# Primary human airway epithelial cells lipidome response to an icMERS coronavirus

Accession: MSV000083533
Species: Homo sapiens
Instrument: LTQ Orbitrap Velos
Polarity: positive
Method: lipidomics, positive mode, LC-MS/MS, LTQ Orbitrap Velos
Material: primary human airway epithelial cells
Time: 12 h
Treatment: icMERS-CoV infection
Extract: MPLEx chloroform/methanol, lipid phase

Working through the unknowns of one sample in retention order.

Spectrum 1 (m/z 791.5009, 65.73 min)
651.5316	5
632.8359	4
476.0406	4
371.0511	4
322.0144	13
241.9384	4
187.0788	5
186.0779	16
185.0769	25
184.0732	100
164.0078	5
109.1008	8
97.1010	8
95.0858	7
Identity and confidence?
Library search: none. No confident formula. Small ions: 109.1008 C8H13+, 97.1010 C7H13+, 95.0858 C7H11+.

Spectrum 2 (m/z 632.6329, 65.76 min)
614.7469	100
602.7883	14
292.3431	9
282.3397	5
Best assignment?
The ion is C42H82NO2+. This scan alone may not settle the call. Much of the strong signal is not assigned to this ion.

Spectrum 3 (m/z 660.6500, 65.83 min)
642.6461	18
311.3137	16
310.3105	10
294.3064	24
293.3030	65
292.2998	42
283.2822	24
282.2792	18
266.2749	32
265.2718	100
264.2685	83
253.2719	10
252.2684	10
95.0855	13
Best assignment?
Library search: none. No confident formula. Small ions: 95.0855 C7H11+.

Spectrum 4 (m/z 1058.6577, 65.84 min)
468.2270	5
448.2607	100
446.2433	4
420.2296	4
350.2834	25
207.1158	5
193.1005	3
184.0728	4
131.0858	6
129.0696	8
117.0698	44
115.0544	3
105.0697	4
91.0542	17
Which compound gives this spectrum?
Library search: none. No confident formula. Small ions: 131.0858 C10H11+, 129.0696 C10H9+, 117.0698 C9H9+, 91.0542 C7H7+.

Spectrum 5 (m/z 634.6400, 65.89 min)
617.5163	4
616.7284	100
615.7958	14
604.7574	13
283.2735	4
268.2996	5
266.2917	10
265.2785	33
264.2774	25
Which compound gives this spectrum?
Ion formula probably C42H82NO2+. The selected precursor is its M+2 isotope peak.

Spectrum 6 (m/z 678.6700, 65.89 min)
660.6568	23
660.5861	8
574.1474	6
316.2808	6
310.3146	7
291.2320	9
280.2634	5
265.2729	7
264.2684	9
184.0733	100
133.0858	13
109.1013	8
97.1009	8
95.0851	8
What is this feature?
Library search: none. No confident formula. Small ions: 109.1013 C8H13+, 97.1009 C7H13+, 95.0851 C7H11+.

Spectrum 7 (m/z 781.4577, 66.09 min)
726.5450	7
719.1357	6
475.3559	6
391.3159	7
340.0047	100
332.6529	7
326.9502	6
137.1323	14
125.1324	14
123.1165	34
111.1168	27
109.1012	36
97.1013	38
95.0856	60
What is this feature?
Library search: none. No confident formula. Small ions: 137.1323 C10H17+, 125.1324 C9H17+, 123.1165 C9H15+, 111.1168 C8H15+, 109.1012 C8H13+, 97.1013 C7H13+, 95.0856 C7H11+.

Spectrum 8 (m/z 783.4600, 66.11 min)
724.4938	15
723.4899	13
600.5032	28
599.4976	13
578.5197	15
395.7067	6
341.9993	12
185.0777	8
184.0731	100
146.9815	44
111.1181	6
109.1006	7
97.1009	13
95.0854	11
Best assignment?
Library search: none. No confident formula. Small ions: 109.1006 C8H13+, 97.1009 C7H13+, 95.0854 C7H11+.

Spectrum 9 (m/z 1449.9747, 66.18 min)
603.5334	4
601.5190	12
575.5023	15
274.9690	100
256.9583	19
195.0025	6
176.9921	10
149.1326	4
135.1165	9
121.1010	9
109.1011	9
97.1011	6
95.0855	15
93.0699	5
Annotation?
Ion formula probably C79H144NaO17P2+. (p = 0.64).
Annotated peaks: 93.0699: C7H9+ | 95.0855: C7H11+ | 97.1011: C7H13+ | 109.1011: C8H13+ | 121.1010: C9H13+ | 135.1165: C10H15+ | 176.9921: C3H7NaO5P+ | 195.0025: C3H9NaO6P+ | 256.9583: C3H8NaO8P2+ | 274.9690: C3H10NaO9P2+

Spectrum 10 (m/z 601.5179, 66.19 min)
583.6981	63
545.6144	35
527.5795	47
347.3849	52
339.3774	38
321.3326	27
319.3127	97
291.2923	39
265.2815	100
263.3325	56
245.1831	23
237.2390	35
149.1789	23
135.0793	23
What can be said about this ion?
Ion formula probably C39H69O4+. This scan alone may not settle the call.

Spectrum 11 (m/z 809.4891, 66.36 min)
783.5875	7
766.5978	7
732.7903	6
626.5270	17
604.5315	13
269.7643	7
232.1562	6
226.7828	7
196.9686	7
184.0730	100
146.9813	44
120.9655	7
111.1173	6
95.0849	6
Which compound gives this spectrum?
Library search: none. No confident formula. Small ions: 111.1173 C8H15+, 95.0849 C7H11+.

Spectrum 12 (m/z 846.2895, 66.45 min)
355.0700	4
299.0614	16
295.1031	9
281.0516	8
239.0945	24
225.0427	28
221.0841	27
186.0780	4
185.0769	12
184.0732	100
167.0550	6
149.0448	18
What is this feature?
Reads as siloxane background ion. (p = 0.95)

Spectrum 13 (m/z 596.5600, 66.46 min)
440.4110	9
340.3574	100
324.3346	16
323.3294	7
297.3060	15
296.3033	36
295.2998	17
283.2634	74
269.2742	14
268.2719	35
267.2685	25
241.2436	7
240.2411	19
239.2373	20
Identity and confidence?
Ion formula probably C37H74NO4+. (p = 0.65).
Annotated peaks: 239.2373: C16H31O+ | 267.2685: C18H35O+ | 283.2634: C18H35O2+ | 295.2998: C20H39O+ | 323.3294: C22H43O+ | 340.3574: C22H46NO+ | 440.4110: C27H54NO3+

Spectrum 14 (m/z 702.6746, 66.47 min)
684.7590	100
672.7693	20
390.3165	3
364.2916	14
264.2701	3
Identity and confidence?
The ion is C46H88NO3+. This scan alone may not settle the call. Much of the strong signal is not assigned to this ion.

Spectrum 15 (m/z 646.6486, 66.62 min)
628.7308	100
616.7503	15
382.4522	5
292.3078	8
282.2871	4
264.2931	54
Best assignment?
Ion formula probably C43H84NO2+. Much of the strong signal is not assigned to this ion.

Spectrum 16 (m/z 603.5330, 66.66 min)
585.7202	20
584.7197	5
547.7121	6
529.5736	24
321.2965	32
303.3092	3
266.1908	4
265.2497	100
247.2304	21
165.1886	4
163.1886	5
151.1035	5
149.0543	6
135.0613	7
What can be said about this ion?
The ion is C39H71O4+. This scan alone may not settle the call.

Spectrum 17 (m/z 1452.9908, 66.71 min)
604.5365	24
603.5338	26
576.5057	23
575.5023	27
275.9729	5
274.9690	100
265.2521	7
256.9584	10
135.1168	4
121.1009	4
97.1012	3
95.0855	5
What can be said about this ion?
Ion formula probably C79H146NaO17P2+. The selected precursor is its M+1 isotope peak.

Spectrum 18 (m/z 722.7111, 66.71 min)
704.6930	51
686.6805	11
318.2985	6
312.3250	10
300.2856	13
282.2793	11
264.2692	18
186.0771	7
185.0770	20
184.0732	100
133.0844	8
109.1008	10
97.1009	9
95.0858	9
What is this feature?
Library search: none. No confident formula. Small ions: 109.1008 C8H13+, 97.1009 C7H13+, 95.0858 C7H11+.

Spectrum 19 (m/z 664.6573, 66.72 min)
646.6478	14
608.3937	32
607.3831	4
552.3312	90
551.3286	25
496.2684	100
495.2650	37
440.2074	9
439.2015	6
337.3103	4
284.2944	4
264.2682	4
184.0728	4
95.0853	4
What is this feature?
Ion formula probably C43H86NO3+. Much of the strong signal is not assigned to this ion.

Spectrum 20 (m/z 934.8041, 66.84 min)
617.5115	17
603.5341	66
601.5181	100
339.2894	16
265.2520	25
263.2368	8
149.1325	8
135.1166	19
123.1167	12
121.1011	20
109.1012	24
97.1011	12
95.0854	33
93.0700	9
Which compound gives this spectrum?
Ion formula probably C57H108NO8+.
Annotated peaks: 93.0700: C7H9+ | 95.0854: C7H11+ | 97.1011: C7H13+ | 109.1012: C8H13+ | 121.1011: C9H13+ | 123.1167: C9H15+ | 135.1166: C10H15+ | 149.1325: C11H17+ | 263.2368: C18H31O+ | 265.2520: C18H33O+ | 339.2894: C21H39O3+ | 601.5181: C39H69O4+ | 603.5341: C39H71O4+ | 617.5115: C39H69O5+

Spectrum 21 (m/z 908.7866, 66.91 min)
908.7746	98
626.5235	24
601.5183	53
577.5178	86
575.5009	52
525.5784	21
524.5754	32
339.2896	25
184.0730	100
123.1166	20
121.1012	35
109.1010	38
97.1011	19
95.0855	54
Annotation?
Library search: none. No confident formula. Small ions: 123.1166 C9H15+, 121.1012 C9H13+, 109.1010 C8H13+, 97.1011 C7H13+, 95.0855 C7H11+.

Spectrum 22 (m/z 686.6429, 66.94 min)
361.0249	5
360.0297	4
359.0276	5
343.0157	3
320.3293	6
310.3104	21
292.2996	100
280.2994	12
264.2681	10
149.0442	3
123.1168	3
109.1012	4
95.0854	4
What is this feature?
Probably Cer 45:4;O2, C45H83NO3, as [M+H]+. (p = 0.77).
Annotated peaks: 264.2681: C18H34N+ | 280.2994: C19H38N+ | 292.2996: C20H38N+ | 310.3104: C20H40NO+ | 320.3293: C22H42N+

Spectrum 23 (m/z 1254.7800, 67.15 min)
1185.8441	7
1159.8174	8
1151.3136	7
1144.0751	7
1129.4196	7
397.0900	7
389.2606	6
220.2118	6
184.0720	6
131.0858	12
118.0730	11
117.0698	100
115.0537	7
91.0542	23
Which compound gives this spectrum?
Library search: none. No confident formula. Small ions: 131.0858 C10H11+, 117.0698 C9H9+, 115.0537 C9H7+, 91.0542 C7H7+.

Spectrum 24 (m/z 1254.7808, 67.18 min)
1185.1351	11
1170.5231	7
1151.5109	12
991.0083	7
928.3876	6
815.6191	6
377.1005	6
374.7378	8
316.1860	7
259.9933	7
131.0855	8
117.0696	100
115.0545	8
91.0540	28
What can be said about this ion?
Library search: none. No confident formula. Small ions: 131.0855 C10H11+, 117.0696 C9H9+, 115.0545 C9H7+, 91.0540 C7H7+.

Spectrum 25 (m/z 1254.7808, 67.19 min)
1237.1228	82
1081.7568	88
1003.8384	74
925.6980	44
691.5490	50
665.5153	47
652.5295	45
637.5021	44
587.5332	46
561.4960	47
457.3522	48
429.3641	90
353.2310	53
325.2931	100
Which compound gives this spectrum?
Ion formula probably C59H113N7O19P+. Much of the strong signal is not assigned to this ion.

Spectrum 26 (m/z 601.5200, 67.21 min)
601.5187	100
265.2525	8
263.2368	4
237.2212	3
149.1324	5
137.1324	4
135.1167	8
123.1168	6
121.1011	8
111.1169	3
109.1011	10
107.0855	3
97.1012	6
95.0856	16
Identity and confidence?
Likely formula C39H70O5 ([M+H-H2O]+, ion C39H69O4+). (p = 0.84).
Annotated peaks: 95.0856: C7H11+ | 97.1012: C7H13+ | 107.0855: C8H11+ | 109.1011: C8H13+ | 111.1169: C8H15+ | 121.1011: C9H13+ | 123.1168: C9H15+ | 135.1167: C10H15+ | 137.1324: C10H17+ | 149.1324: C11H17+ | 237.2212: C16H29O+ | 263.2368: C18H31O+ | 265.2525: C18H33O+ | 601.5187: precursor

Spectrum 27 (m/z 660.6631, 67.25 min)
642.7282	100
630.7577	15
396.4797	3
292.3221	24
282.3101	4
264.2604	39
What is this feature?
The ion is C44H86NO2+. This scan alone may not settle the call. Much of the strong signal is not assigned to this ion.

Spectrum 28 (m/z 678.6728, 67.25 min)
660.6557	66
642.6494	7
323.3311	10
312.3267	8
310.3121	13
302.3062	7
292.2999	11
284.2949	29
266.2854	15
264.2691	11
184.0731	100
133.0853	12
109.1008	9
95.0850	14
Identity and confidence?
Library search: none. No confident formula. Small ions: 109.1008 C8H13+, 95.0850 C7H11+.

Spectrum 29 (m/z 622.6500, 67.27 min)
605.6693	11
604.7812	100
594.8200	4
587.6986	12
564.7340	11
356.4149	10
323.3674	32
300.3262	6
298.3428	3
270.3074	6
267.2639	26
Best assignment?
Ion formula probably C41H84NO2+. This scan alone may not settle the call.
